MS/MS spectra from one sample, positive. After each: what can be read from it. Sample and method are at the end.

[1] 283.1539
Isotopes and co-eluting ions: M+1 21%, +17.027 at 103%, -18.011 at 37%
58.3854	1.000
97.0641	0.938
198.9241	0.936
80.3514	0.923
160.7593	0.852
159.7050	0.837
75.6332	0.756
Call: Best ion formula, uncertain: C15H23O5+. This ion alone may not settle the call. Much of the strong signal is not assigned to this ion. Retention time: 921 s. CE 30.

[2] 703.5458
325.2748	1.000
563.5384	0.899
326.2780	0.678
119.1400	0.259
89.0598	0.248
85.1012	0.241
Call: Best ion formula, uncertain: C39H77NO7P+. What was isolated is the M+1 isotope of that ion. Retention time: 921 s. CE 30.

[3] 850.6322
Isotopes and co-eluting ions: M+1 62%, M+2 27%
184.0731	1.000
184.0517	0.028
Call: Best ion formula, uncertain: C49H89NO8P+. Estimated probability 0.87. Retention time: 921 s. CE 30.
Peak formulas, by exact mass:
m/z 184.0731 C5H15NO4P+

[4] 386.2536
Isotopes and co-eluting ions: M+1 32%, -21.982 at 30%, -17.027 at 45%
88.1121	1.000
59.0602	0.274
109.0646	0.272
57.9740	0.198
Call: Best ion formula, uncertain: C20H36NO6+. A better scan would help confirm this. Estimated probability 0.74. Retention time: 921 s. CE 30.
Peak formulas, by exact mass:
m/z 88.1121 C5H14N+
m/z 109.0646 C7H9O+

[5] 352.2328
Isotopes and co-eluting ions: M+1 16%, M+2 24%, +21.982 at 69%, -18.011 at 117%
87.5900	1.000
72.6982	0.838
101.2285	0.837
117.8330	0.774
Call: Best ion formula, uncertain: C16H34NO7+. This ion alone may not settle the call. Much of the strong signal is not assigned to this ion. Retention time: 922 s. CE 30.

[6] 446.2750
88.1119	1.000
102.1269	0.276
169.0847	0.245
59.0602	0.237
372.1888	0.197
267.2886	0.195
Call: Low-mass fragments fit 88.1119 C5H14N+, 59.0602 C2H7N2+. The spectrum may be mixed. Retention time: 922 s. CE 30.

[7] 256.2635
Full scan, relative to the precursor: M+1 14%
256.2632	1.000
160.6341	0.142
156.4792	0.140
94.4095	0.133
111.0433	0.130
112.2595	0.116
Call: Best ion formula, uncertain: C16H34NO+. Possibly formed in the source. Retention time: 922 s. CE 30.

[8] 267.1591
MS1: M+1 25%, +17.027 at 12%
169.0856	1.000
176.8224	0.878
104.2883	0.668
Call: Composition C15H23O4+; not identified further. A better scan would help confirm this. Much of the strong signal is not assigned to this ion. Retention time: 922 s. CE 30.

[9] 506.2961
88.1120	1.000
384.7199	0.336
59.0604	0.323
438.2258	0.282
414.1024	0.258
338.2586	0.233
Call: Low-mass fragments fit 88.1120 C5H14N+, 59.0604 C2H7N2+. The spectrum may be mixed. Retention time: 922 s. CE 30.

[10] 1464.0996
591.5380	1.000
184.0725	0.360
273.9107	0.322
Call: Best ion formula, uncertain: C80H157N2O16P2+. This ion alone may not settle the call. Much of the strong signal is not assigned to this ion. Retention time: 923 s. CE 30.

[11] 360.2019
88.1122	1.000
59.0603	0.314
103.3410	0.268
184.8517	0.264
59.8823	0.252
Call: Best ion formula, uncertain: C17H30NO7+. This ion alone may not settle the call. Much of the strong signal is not assigned to this ion. The spectrum may be mixed. Retention time: 923 s. CE 30.

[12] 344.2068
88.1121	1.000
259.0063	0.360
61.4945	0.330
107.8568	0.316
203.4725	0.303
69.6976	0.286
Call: Best ion formula, uncertain: C17H30NO6+. This ion alone may not settle the call. Much of the strong signal is not assigned to this ion. The spectrum may be mixed. Retention time: 923 s. CE 30.

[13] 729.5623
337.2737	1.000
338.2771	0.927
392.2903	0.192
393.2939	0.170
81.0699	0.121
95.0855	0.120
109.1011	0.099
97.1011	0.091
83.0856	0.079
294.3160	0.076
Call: Composition C41H79NO7P+; not identified further. Class: Glycerophospholipids. What was isolated is the M+1 isotope of that ion. Estimated probability 0.98. Retention time: 924 s. CE 30.

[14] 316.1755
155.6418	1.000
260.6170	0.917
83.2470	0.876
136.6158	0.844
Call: Best ion formula, uncertain: C15H26NO6+. This ion alone may not settle the call. Much of the strong signal is not assigned to this ion. The spectrum may be mixed. Retention time: 924 s. CE 30.

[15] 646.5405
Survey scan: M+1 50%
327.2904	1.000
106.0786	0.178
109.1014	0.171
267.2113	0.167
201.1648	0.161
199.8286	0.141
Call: Best ion formula, uncertain: C40H72NO5+. Retention time: 924 s. CE 30.

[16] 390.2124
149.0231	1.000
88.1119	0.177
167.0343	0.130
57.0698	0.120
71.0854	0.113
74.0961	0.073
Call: Best ion formula, uncertain: C18H32NO8+. This spectrum alone may not be enough to confirm it. Estimated probability 0.68. The spectrum may be mixed. Retention time: 924 s. CE 30.
Peak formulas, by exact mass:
m/z 57.0698 C4H9+
m/z 71.0854 C5H11+
m/z 149.0231 C8H5O3+
m/z 167.0343 C8H7O4+

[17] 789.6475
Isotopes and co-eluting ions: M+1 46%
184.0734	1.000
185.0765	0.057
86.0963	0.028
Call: Best ion formula, uncertain: C44H90N2O7P+. Estimated probability 0.78. Retention time: 924 s. CE 30.
Peak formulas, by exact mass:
m/z 184.0734 C5H15NO4P+

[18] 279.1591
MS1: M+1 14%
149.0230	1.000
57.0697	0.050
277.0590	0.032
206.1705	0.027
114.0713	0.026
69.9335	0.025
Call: Tentatively Diisobutyl phthalate, CC(C)COC(=O)c1ccccc1C(=O)OCC(C)C or a related isomer (C16H22O4, [M+H]+). Class: Benzene and substituted derivatives. Estimated probability 0.65. Retention time: 925 s. CE 30.
Peak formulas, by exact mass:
m/z 57.0697 C4H9+
m/z 149.0230 C8H5O3+
Structure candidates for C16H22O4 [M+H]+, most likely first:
Dibutyl phthalate, CCCCOC(=O)c1ccccc1C(=O)OCCCC (0.30)
Diisobutyl phthalate, CC(C)COC(=O)c1ccccc1C(=O)OCC(C)C (0.17)
Octyl hydrogen phthalate, CCCCCCCCOC(=O)c1ccccc1C(=O)O (0.03)
other (0.50)

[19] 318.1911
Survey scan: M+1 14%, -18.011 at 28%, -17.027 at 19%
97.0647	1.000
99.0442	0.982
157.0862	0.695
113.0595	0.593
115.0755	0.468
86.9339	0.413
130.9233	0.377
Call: Ion C15H28NO6+, likely [M+NH4]+ of C15H24O6; structure open. Estimated probability 0.88. Retention time: 925 s. CE 30.
Peak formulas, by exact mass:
m/z 97.0647 C6H9O+
m/z 99.0442 C5H7O2+
m/z 113.0595 C6H9O2+
m/z 115.0755 C6H11O2+
m/z 157.0862 C8H13O3+

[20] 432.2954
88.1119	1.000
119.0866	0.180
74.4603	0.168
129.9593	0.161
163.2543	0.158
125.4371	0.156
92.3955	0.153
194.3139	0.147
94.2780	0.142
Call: Best ion formula, uncertain: C22H42NO7+. A better scan would help confirm this. The spectrum may be mixed. Retention time: 925 s. CE 30.

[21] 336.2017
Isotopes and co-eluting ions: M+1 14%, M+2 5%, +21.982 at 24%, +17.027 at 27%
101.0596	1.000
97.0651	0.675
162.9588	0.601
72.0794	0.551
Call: Best ion formula, uncertain: C15H30NO7+. Estimated probability 0.66. Retention time: 925 s. CE 30.
Peak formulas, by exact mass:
m/z 97.0651 C6H9O+
m/z 101.0596 C5H9O2+

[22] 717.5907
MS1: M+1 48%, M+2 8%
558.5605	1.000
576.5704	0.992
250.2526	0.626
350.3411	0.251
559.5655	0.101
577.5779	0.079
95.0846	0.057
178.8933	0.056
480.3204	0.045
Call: Likely the lipid PE-Cer 38:1;O2 (C40H81N2O6P, [M+H]+). Estimated probability 0.76. Retention time: 925 s. CE 30.
Peak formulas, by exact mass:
m/z 95.0846 C7H11+
m/z 250.2526 C17H32N+
m/z 350.3411 C23H44NO+
m/z 558.5605 C38H72NO+
m/z 576.5704 C38H74NO2+

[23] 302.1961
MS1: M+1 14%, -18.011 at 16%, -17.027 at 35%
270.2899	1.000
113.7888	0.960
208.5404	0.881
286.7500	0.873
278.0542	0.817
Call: Best ion formula, uncertain: C15H28NO5+. A better scan would help confirm this. Much of the strong signal is not assigned to this ion. Retention time: 925 s. CE 30.

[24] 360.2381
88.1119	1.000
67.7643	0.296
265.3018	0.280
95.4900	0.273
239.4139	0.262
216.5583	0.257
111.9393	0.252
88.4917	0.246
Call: Composition C18H34NO6+; not identified further. A better scan would help confirm this. Much of the strong signal is not assigned to this ion. The spectrum may be mixed. Retention time: 925 s. CE 30.

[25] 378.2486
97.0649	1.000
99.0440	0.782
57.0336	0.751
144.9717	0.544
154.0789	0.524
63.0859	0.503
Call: Best ion formula, uncertain: C18H36NO7+. A better scan would help confirm this. Estimated probability 0.89. The spectrum may be mixed. Retention time: 925 s. CE 30.
Peak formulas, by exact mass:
m/z 57.0336 C3H5O+
m/z 97.0649 C6H9O+
m/z 99.0440 C5H7O2+

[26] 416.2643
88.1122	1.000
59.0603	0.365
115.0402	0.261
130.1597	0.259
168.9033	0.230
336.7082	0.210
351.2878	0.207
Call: Low-mass fragments fit 88.1122 C5H14N+, 59.0603 C2H7N2+. The spectrum may be mixed. Retention time: 925 s. CE 30.

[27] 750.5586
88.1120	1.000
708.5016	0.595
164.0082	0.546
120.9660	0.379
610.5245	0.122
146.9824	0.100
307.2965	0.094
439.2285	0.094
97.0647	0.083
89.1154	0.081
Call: Low-mass fragments fit 97.0647 C6H9O+, 88.1120 C5H14N+. The spectrum may be mixed. Retention time: 925 s. CE 30.

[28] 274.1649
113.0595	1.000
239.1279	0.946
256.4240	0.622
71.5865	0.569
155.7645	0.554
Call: Ion C13H24NO5+, likely [M+NH4]+ of C13H20O5; structure open. A better scan would help confirm this. Estimated probability 0.91. The spectrum may be mixed. Retention time: 925 s. CE 30.
Peak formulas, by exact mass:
m/z 113.0595 C6H9O2+
m/z 239.1279 C13H19O4+

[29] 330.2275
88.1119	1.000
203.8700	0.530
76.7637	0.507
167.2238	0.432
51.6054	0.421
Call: Composition C17H32NO5+; not identified further. A better scan would help confirm this. Much of the strong signal is not assigned to this ion. The spectrum may be mixed. Retention time: 926 s. CE 30.

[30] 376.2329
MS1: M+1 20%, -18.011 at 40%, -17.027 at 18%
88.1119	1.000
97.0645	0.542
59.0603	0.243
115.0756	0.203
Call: Best ion formula, uncertain: C18H34NO7+. A better scan would help confirm this. Estimated probability 0.85. Retention time: 926 s. CE 30.
Peak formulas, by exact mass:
m/z 88.1119 C5H14N+
m/z 97.0645 C6H9O+
m/z 115.0756 C6H11O2+

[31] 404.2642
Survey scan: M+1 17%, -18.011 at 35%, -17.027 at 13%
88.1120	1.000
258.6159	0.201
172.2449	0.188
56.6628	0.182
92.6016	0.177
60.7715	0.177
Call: Best ion formula, uncertain: C20H38NO7+. This ion alone may not settle the call. Estimated probability 0.71. Retention time: 926 s. CE 30.
Peak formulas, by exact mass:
m/z 88.1120 C5H14N+

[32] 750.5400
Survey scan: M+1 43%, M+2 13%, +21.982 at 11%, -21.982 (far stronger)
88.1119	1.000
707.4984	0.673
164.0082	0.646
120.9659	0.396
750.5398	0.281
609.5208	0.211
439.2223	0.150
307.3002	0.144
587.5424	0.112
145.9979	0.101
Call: Ion C41H78NNaO7P+, likely [M+Na]+ of C41H78NO7P; structure open. Class: Glycerophospholipids. Estimated probability 0.81. Retention time: 926 s. CE 30.
Peak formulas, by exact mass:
m/z 88.1119 C5H14N+
m/z 145.9979 C2H6NNaO3P+
m/z 164.0082 C2H8NNaO4P+
m/z 439.2223 C21H37NaO6P+
m/z 707.4984 C39H73NaO7P+
m/z 750.5398 C41H78NNaO7P+ (precursor)

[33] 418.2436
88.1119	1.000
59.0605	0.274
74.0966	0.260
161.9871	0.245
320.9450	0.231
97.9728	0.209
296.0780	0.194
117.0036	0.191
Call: Low-mass fragments fit 88.1119 C5H14N+, 74.0966 C4H12N+, 59.0605 C2H7N2+. The spectrum may be mixed. Retention time: 926 s. CE 30.

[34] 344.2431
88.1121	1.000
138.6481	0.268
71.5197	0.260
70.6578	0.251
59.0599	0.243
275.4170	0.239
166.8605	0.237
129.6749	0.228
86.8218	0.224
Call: Best ion formula, uncertain: C18H34NO5+. A better scan would help confirm this. Much of the strong signal is not assigned to this ion. The spectrum may be mixed. Retention time: 927 s. CE 30.

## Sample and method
Organism: Caenorhabditis elegans
Instrument: Thermo Orbitrap ID-X Tribrid
Sample: medium: NGM plates with OP50, 51 mM NaCl; genotype: osm-8(dr170) mutant; material: whole worms (day 1 adults); method: positive mode lipidomics, C18; time: day 1 adult; chromatography: Reversed phase; Thermo Accucore Vanquish C18+ UHPLC (100 x 2.1mm, 1.5um)
Study: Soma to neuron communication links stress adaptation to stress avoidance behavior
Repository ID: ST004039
